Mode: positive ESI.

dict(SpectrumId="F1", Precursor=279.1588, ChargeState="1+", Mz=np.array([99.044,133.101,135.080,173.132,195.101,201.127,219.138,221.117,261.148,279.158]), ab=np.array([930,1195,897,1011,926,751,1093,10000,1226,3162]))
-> Composition C16H23O4+; not identified further. A better scan would help confirm this. Eluted at 7.3 min.
Peak assignments: 99.044 C5H7O2+; 133.101 C10H13+; 135.080 C9H11O+; 173.132 C13H17+; 195.101 C11H15O3+ (loss of C5H8O); 201.127 C14H17O+ (loss of C2H6O3); 219.138 C14H19O2+ (loss of C2H4O2); 221.117 C13H17O3+ (loss of C3H6O); 261.148 C16H21O3+ (loss of H2O); 279.158 C16H23O4+ (precursor)

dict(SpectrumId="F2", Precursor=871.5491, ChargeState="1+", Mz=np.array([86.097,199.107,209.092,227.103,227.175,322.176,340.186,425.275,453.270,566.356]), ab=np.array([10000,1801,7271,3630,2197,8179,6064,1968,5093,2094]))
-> Fragments with one fitting formula: 86.097 C5H12N+. No formula scored well. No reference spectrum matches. Eluted at 7.3 min.

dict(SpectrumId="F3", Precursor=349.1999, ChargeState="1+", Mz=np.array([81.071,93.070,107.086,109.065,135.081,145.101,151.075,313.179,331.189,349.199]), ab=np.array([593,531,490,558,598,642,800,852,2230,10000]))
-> Losses from the precursor: 2 H2O to 313.179. Fragments with one fitting formula: 145.101 C11H13+, 135.081 C9H11O+, 109.065 C7H9O+, 107.086 C8H11+, 93.070 C7H9+, 81.071 C6H9+. No formula scored well. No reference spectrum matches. Eluted at 7.3 min.

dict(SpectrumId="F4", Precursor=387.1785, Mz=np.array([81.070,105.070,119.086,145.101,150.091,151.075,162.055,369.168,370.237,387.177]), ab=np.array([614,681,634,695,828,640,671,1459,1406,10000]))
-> Likely formula C20H28O6 ([M+Na]+, ion C20H28NaO6+). A better scan would help confirm this. Eluted at 7.4 min.
Peak assignments: 81.070 C6H9+; 105.070 C8H9+; 119.086 C9H11+; 145.101 C11H13+; 151.075 C9H11O2+; 369.168 C20H26NaO5+ (loss of H2O); 387.177 C20H28NaO6+ (precursor)

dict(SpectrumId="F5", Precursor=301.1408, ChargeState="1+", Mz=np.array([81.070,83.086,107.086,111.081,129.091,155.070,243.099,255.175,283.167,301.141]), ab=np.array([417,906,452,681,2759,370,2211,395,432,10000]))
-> Ion formula probably C16H22NaO4+. Eluted at 7.5 min.
Peak assignments: 81.070 C6H9+; 83.086 C6H11+; 107.086 C8H11+; 111.081 C7H11O+; 129.091 C7H13O2+; 155.070 C8H11O3+; 243.099 C13H16NaO3+ (loss of C3H6O); 301.141 C16H22NaO4+ (precursor)

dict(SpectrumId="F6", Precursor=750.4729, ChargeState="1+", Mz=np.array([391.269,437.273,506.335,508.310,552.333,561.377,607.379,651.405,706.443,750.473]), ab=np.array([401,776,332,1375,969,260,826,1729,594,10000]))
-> Ion formula probably C35H65N7NaO9+. Eluted at 7.6 min.
Peak assignments: 607.379 C28H52N6NaO7+; 651.405 C30H56N6NaO8+ (loss of C5H9NO); 750.473 C35H65N7NaO9+ (precursor)

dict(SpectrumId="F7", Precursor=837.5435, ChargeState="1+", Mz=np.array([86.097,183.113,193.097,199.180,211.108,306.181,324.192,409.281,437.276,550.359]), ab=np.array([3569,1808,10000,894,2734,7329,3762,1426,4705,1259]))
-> Fragments with one fitting formula: 86.097 C5H12N+. No formula scored well. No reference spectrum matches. Eluted at 7.6 min.

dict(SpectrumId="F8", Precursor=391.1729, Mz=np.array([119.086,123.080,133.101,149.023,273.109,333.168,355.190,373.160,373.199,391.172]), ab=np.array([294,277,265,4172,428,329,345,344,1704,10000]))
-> Fragments with one fitting formula: 133.101 C10H13+, 123.080 C8H11O+, 119.086 C9H11+. No formula scored well. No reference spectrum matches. Eluted at 7.6 min.

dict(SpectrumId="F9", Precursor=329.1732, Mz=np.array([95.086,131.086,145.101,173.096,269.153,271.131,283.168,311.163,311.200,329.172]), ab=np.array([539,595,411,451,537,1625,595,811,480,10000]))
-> Losses from the precursor: H2O to 311.163, CH2O2 to 283.168, C2H4O2 to 269.153. Fragments with one fitting formula: 145.101 C11H13+, 131.086 C10H11+, 95.086 C7H11+. No formula scored well. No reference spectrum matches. Eluted at 7.6 min.

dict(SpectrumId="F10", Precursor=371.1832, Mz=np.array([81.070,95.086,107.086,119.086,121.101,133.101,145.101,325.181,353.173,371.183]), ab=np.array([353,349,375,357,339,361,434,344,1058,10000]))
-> Ion formula probably C20H28NaO5+. Eluted at 7.6 min.
Peak assignments: 81.070 C6H9+; 95.086 C7H11+; 107.086 C8H11+; 119.086 C9H11+; 121.101 C9H13+; 133.101 C10H13+; 145.101 C11H13+; 353.173 C20H26NaO4+ (loss of H2O); 371.183 C20H28NaO5+ (precursor)

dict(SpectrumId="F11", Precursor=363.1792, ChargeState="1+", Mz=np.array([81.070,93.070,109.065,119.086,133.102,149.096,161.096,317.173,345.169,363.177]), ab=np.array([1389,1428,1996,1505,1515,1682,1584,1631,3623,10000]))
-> Losses from the precursor: H2O to 345.169. Fragments with one fitting formula: 149.096 C10H13O+, 133.102 C10H13+, 119.086 C9H11+, 109.065 C7H9O+, 93.070 C7H9+, 81.070 C6H9+. No formula scored well. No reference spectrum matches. Eluted at 7.7 min.

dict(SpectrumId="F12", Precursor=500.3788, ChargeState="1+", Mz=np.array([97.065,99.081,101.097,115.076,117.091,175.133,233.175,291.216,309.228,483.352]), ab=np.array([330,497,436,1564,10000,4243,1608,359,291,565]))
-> Likely PPG (8), CC(O)COC(C)COC(C)COC(C)COC(C)COC(C)COC(C)COC(C)CO (C24H50O9, [M+NH4]+). Class: Organooxygen compounds. Eluted at 7.8 min.
Peak assignments: 99.081 C6H11O+; 101.097 C6H13O+; 115.076 C6H11O2+; 117.091 C6H13O2+; 175.133 C9H19O3+; 233.175 C12H25O4+; 483.352 C24H51O9+ (loss of NH3)
Possible structures for C24H50O9 [M+NH4]+ (probability): PPG (8), CC(O)COC(C)COC(C)COC(C)COC(C)COC(C)COC(C)COC(C)CO (76%); OCCCOCCCOCCCOCCCOCCCOCCCOCCCOCCCO (5%); CC(O)COC(C)COC(C)COC(C)COCC(C)OCC(C)OCC(C)OCC(C)O (4%); something else (15%)

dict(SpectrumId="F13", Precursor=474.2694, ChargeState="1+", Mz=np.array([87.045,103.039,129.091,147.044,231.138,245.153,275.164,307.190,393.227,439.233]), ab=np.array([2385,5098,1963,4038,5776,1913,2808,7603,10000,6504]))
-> Likely formula C23H36O9 ([M+NH4]+, ion C23H40NO9+). Eluted at 7.8 min.
Peak assignments: 87.045 C4H7O2+; 103.039 C4H7O3+; 129.091 C7H13O2+; 147.044 C9H7O2+; 231.138 C15H19O2+; 245.153 C16H21O2+; 307.190 C18H27O4+; 393.227 C22H33O6+ (loss of CH7NO3); 439.233 C23H35O8+ (loss of H2O + NH3)

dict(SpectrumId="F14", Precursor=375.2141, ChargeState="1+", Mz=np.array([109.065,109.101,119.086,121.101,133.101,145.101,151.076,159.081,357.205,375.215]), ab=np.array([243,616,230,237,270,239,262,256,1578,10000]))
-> Likely formula C20H32O5 ([M+Na]+, ion C20H32NaO5+). Eluted at 7.8 min.
Peak assignments: 109.065 C7H9O+; 109.101 C8H13+; 119.086 C9H11+; 121.101 C9H13+; 133.101 C10H13+; 145.101 C11H13+; 151.076 C9H11O2+; 159.081 C11H11O+; 357.205 C20H30NaO4+ (loss of H2O); 375.215 C20H32NaO5+ (precursor)

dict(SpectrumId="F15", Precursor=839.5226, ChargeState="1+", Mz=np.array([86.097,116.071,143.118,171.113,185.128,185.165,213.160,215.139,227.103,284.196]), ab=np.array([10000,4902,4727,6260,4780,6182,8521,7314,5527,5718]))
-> Fragments with one fitting formula: 171.113 C8H15N2O2+, 143.118 C7H15N2O+, 116.071 C5H10NO2+, 86.097 C5H12N+. No formula scored well. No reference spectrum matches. Eluted at 7.8 min.

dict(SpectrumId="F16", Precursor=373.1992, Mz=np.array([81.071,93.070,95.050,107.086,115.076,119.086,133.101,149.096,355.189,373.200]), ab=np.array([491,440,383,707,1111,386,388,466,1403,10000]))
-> Ion formula probably C22H29O5+. A better scan would help confirm this. Eluted at 7.9 min.
Peak assignments: 81.071 C6H9+; 93.070 C7H9+; 95.050 C6H7O+; 107.086 C8H11+; 115.076 C6H11O2+; 119.086 C9H11+; 133.101 C10H13+; 149.096 C10H13O+; 373.200 C22H29O5+ (precursor)

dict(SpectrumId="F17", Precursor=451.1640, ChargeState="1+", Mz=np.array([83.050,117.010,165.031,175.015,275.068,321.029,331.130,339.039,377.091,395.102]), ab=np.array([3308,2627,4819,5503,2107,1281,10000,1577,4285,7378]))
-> Ion formula probably C19H33O8P2+. Eluted at 7.9 min.
Peak assignments: 83.050 C5H7O+; 165.031 C5H10O4P+; 175.015 C6H8O4P+; 321.029 C11H15O7P2+; 339.039 C11H17O8P2+; 377.091 C15H23O7P2+ (loss of C4H10O); 395.102 C15H25O8P2+ (loss of C4H8)

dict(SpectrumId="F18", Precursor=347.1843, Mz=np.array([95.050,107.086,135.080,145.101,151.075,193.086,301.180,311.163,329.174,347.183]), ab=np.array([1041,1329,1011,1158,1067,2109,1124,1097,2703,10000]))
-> Losses from the precursor: H2O to 329.174, 2 H2O to 311.163, CH2O2 to 301.180. Fragments with one fitting formula: 145.101 C11H13+, 135.080 C9H11O+, 107.086 C8H11+, 95.050 C6H7O+. No formula scored well. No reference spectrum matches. Eluted at 8.0 min.

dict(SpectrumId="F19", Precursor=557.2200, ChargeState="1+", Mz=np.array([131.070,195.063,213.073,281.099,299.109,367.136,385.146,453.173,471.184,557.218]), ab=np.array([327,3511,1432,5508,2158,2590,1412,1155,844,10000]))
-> Likely CC(O)CC(=O)OC(C)CC(=O)OC(C)CC(=O)OC(C)CC(=O)OC(C)CC(=O)OC(C)CC(=O)O (C24H38O13, [M+Na]+). Class: Carboxylic acids and derivatives. Eluted at 8.0 min.
Peak assignments: 131.070 C6H11O3+; 195.063 C8H12NaO4+; 213.073 C8H14NaO5+; 281.099 C12H18NaO6+; 367.136 C16H24NaO8+; 385.146 C16H26NaO9+; 453.173 C20H30NaO10+; 471.184 C20H32NaO11+ (loss of C4H6O2); 557.218 C24H38NaO13+ (precursor)
Possible structures for C24H38O13 [M+Na]+ (probability): CC(O)CC(=O)OC(C)CC(=O)OC(C)CC(=O)OC(C)CC(=O)OC(C)CC(=O)OC(C)CC(=O)O (79%); something else (21%)

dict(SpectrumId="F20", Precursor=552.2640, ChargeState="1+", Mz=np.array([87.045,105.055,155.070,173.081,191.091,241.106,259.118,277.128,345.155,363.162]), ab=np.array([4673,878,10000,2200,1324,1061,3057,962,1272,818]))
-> Likely CC(O)CC(=O)OC(C)CC(=O)OC(C)CC(=O)OC(C)CC(=O)OC(C)CC(=O)OC(C)CC(=O)O (C24H38O13, [M+NH4]+). Class: Carboxylic acids and derivatives. Eluted at 8.0 min.
Peak assignments: 87.045 C4H7O2+; 105.055 C4H9O3+; 155.070 C8H11O3+; 173.081 C8H13O4+; 191.091 C8H15O5+; 259.118 C12H19O6+; 277.128 C12H21O7+; 345.155 C16H25O8+
Possible structures for C24H38O13 [M+NH4]+ (probability): CC(O)CC(=O)OC(C)CC(=O)OC(C)CC(=O)OC(C)CC(=O)OC(C)CC(=O)OC(C)CC(=O)O (76%); something else (24%)

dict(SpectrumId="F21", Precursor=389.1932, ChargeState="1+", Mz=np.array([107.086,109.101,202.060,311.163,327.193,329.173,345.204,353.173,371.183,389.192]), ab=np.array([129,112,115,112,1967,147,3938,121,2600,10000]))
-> Ion formula probably C20H30NaO6+. Eluted at 8.1 min.
Peak assignments: 327.193 C19H28NaO3+ (loss of CH2O3); 345.204 C19H30NaO4+ (loss of CO2); 371.183 C20H28NaO5+ (loss of H2O); 389.192 C20H30NaO6+ (precursor)

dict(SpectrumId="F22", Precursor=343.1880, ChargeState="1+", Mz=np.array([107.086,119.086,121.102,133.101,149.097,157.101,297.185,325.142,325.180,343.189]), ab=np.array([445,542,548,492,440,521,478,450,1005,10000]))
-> Ion formula probably C19H28NaO4+. Eluted at 8.1 min.
Peak assignments: 107.086 C8H11+; 119.086 C9H11+; 121.102 C9H13+; 133.101 C10H13+; 149.097 C10H13O+; 157.101 C12H13+; 343.189 C19H28NaO4+ (precursor)

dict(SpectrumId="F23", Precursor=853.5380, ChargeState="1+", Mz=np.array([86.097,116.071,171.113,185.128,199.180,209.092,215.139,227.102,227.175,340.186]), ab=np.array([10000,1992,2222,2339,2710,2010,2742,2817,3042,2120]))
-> Fragments with one fitting formula: 116.071 C5H10NO2+, 86.097 C5H12N+. No formula scored well. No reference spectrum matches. Eluted at 8.1 min.

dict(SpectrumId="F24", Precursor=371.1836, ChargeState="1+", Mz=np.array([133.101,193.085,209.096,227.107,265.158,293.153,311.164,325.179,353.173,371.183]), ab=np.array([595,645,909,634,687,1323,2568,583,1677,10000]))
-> Likely formula C20H28O5 ([M+Na]+, ion C20H28NaO5+). A better scan would help confirm this. Eluted at 8.2 min.
Peak assignments: 133.101 C10H13+; 227.107 C15H15O2+; 311.164 C20H23O3+ (loss of H5NaO2); 325.179 C19H26NaO3+ (loss of CH2O2); 353.173 C20H26NaO4+ (loss of H2O); 371.183 C20H28NaO5+ (precursor)

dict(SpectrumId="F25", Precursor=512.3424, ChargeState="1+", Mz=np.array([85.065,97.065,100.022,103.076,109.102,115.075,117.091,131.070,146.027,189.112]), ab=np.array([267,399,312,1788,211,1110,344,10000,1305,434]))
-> Ion formula probably C24H50NO10+. Eluted at 8.2 min.
Peak assignments: 103.076 C5H11O2+; 115.075 C6H11O2+; 131.070 C6H11O3+; 189.112 C9H17O4+

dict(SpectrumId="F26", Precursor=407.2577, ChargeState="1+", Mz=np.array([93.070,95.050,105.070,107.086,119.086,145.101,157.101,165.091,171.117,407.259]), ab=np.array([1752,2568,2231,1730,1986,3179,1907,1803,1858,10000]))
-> Ion formula probably C27H35O3+. Eluted at 8.2 min.
Peak assignments: 93.070 C7H9+; 95.050 C6H7O+; 105.070 C8H9+; 107.086 C8H11+; 119.086 C9H11+; 145.101 C11H13+; 157.101 C12H13+; 165.091 C10H13O2+; 171.117 C13H15+; 407.259 C27H35O3+ (precursor)

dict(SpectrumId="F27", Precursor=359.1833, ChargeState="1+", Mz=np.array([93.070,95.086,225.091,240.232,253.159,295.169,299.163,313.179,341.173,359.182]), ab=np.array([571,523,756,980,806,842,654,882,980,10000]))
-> Losses from the precursor: H2O to 341.173, CH2O2 to 313.179, C2H4O2 to 299.163, CH2O2 + H2O to 295.169. Fragments with one fitting formula: 95.086 C7H11+, 93.070 C7H9+. No formula scored well. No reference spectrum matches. Eluted at 8.3 min.

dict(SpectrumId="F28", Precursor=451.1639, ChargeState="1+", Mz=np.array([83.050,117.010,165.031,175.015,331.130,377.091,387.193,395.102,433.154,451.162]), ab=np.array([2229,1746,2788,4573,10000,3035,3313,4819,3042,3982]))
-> Losses from the precursor: H2O to 433.154, C4H8 to 395.102. Tentative formulas, best first: C19H33O8P2+ (score 0.66, explains 98%); C24H29NaO5P+ (score 0.09, explains 98%). The first would be C19H32O8P2 as [M+H]+. Under C19H33O8P2+: fragments: 433.154 C19H31O7P2+, 395.102 C15H25O8P2+, 377.091 C15H23O7P2+, 175.015 C6H8O4P+, 165.031 C5H10O4P+, 83.050 C5H7O+. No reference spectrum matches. Eluted at 8.3 min.

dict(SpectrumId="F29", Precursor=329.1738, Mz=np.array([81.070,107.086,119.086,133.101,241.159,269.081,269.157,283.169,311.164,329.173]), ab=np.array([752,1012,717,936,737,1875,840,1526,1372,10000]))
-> Losses from the precursor: H2O to 311.164, CH2O2 to 283.169. Fragments with one fitting formula: 133.101 C10H13+, 119.086 C9H11+, 107.086 C8H11+, 81.070 C6H9+. No formula scored well. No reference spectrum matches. Eluted at 8.4 min.

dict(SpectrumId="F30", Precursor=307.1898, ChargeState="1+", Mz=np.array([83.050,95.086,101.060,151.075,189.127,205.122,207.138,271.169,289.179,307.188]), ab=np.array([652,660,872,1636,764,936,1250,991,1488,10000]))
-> Losses from the precursor: 2 H2O to 271.169. Fragments with one fitting formula: 101.060 C5H9O2+, 95.086 C7H11+, 83.050 C5H7O+. No formula scored well. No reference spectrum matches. Eluted at 8.4 min.

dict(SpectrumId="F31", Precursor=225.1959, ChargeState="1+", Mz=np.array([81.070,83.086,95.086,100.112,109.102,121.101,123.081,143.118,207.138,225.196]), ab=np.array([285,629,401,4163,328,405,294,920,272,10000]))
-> Likely Dicyclohexylurea, O=C(NC1CCCCC1)NC1CCCCC1 (C13H24N2O, [M+H]+). Eluted at 8.4 min.
Peak assignments: 81.070 C6H9+; 83.086 C6H11+; 95.086 C7H11+; 100.112 C6H14N+; 109.102 C8H13+; 121.101 C9H13+; 123.081 C8H11O+; 143.118 C7H15N2O+ (loss of C6H10); 225.196 C13H25N2O+ (precursor)
Possible structures for C13H24N2O [M+H]+ (probability): Dicyclohexylurea, O=C(NC1CCCCC1)NC1CCCCC1 (77%); something else (23%)

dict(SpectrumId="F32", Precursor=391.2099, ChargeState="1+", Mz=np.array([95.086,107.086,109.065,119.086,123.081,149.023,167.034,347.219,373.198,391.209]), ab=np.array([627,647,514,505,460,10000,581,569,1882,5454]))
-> Tentative formulas, best first: C22H31O6+ (score 0.81, explains 87%). Under C22H31O6+: fragment formulas: 167.034 C8H7O4+, 149.023 C8H5O3+, 123.081 C8H11O+, 119.086 C9H11+, 109.065 C7H9O+, 107.086 C8H11+, 95.086 C7H11+. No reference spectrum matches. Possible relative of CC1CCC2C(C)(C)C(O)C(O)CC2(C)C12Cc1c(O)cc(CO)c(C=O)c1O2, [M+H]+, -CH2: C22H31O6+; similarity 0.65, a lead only. Eluted at 8.5 min.

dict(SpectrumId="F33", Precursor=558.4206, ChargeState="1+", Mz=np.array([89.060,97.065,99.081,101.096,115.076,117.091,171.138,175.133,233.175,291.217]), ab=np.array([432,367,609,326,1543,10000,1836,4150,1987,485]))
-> Tentatively PPG (9), CC(O)COC(C)COC(C)COC(C)COC(C)COC(C)COC(C)COC(C)COC(C)CO (C27H56O10, [M+NH4]+). Class: Organooxygen compounds. Eluted at 8.5 min.
Peak assignments: 89.060 C4H9O2+; 99.081 C6H11O+; 115.076 C6H11O2+; 117.091 C6H13O2+; 171.138 C10H19O2+; 175.133 C9H19O3+; 233.175 C12H25O4+; 291.217 C15H31O5+
Possible structures for C27H56O10 [M+NH4]+ (probability): PPG (9), CC(O)COC(C)COC(C)COC(C)COC(C)COC(C)COC(C)COC(C)COC(C)CO (66%); something else (34%)

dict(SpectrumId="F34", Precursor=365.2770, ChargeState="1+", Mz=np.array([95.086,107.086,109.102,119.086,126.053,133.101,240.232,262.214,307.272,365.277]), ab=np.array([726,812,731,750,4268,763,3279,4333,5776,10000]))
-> [M+Na]+ of C19H38N2O3; a weak lead is Lauramidopropyl betaine, CCCCCCCCCCCC(=O)NCCC[N+](C)(C)CC(=O)[O-] or something close to it. The call may need more than this one scan. Eluted at 8.6 min.
Peak assignments: 95.086 C7H11+; 107.086 C8H11+; 109.102 C8H13+; 119.086 C9H11+; 126.053 C4H9NNaO2+; 133.101 C10H13+; 240.232 C15H30NO+; 262.214 C15H29NNaO+; 307.272 C17H36N2NaO+ (loss of C2H2O2); 365.277 C19H38N2NaO3+ (precursor)
Possible structures for C19H38N2O3 [M+Na]+ (probability): Lauramidopropyl betaine, CCCCCCCCCCCC(=O)NCCC[N+](C)(C)CC(=O)[O-] (58%); something else (42%)

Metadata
Source given for the study: environmental samples
Acquired on: Q Exactive
Preparation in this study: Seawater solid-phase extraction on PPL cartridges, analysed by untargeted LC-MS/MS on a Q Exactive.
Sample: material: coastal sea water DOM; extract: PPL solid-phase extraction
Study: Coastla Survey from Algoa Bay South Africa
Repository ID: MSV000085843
